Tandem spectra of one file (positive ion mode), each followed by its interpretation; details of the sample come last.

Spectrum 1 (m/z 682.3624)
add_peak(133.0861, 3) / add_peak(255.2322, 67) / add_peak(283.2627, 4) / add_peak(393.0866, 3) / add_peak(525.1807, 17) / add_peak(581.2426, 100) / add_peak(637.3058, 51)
Neutral losses: C2H7N to 637.3058. Formula candidates: C31H56NO15+ (score 0.42, explains 97%). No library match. Elutes at 1181 s.

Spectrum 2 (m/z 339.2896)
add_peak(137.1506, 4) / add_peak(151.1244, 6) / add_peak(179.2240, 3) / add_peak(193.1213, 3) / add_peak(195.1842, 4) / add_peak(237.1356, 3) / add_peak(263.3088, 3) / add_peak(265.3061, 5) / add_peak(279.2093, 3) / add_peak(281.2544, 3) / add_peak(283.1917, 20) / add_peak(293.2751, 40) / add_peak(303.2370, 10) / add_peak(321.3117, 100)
Ion formula C21H39O3+; adduct and structure open. A better scan would help confirm this. Much of the strong signal is not assigned to this ion. Elutes at 1185 s.

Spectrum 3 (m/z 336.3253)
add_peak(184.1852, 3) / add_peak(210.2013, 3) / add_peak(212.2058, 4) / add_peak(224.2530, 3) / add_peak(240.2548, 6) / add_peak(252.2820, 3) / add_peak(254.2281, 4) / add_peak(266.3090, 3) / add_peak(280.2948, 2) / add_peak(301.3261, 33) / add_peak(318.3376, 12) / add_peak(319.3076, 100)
Ion formula C22H42NO+; adduct and structure open. A better scan would help confirm this. Much of the strong signal is not assigned to this ion. Elutes at 1190 s.

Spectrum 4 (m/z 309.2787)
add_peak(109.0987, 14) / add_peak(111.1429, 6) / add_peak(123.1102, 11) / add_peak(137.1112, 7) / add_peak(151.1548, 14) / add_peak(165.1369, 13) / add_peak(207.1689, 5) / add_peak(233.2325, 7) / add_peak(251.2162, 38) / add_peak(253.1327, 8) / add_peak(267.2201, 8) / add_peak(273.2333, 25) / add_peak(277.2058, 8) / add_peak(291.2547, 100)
Best ion formula, uncertain: C20H37O2+. Much of the strong signal is not assigned to this ion. Elutes at 1207 s.

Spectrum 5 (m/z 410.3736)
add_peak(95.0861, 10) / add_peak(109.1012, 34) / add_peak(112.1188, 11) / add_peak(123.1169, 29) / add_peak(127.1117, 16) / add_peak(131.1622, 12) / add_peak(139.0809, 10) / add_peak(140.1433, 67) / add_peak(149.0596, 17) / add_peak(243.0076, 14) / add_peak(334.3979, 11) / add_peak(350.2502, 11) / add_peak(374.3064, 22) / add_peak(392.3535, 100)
Fragments with one fitting formula: 140.1433 C9H18N+, 127.1117 C8H15O+, 123.1169 C9H15+, 109.1012 C8H13+, 95.0861 C7H11+. No confident formula. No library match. Elutes at 1212 s.

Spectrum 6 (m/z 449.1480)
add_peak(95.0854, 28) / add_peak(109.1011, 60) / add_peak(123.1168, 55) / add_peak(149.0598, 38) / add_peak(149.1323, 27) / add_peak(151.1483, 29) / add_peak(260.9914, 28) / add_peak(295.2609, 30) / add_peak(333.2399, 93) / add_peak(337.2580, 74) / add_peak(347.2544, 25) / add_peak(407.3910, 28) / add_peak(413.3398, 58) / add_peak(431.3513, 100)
Fragments with one fitting formula: 151.1483 C11H19+, 149.1323 C11H17+, 123.1168 C9H15+, 109.1011 C8H13+, 95.0854 C7H11+. No confident formula. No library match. Elutes at 1218 s.

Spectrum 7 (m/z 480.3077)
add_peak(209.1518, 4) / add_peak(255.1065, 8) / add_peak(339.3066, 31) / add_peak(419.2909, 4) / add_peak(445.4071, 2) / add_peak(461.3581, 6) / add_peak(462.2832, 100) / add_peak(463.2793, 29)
Ion formula C23H47NO7P+; adduct and structure open. A better scan would help confirm this. Much of the strong signal is not assigned to this ion. Elutes at 1230 s.

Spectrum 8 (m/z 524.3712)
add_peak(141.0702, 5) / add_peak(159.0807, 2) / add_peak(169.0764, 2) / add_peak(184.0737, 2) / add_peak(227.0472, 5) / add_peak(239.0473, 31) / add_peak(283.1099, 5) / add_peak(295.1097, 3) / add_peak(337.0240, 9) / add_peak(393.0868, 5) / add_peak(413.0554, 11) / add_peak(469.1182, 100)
Ion formula C26H55NO7P+; adduct and structure open. Much of the strong signal is not assigned to this ion. Elutes at 1234 s.

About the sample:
Source: Homo sapiens
Instrument: LTQ Orbitrap Velos
Preparation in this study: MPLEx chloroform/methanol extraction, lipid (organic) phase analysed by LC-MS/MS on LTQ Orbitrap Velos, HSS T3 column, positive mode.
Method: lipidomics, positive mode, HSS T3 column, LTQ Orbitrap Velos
Treatment: mock infection
Time: 24 h
Extract: MPLEx chloroform phase (lipids)
Material: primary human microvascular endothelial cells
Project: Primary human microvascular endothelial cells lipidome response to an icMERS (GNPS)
Tags: omics, lipidomics, MERS-CoV
